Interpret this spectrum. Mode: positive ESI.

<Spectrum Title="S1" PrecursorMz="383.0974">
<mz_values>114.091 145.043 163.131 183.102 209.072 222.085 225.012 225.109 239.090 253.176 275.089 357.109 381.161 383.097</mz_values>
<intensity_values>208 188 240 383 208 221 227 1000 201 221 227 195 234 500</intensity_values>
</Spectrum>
Tentative formulas, best first: C18H18ClF2N2O3+ 0.25. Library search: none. Retention time: 1.7 min.

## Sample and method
MS platform: maXis
Sample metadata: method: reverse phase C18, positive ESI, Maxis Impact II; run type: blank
Data set: Lululemon clothes study
Keywords: clothes, beauty
Accession: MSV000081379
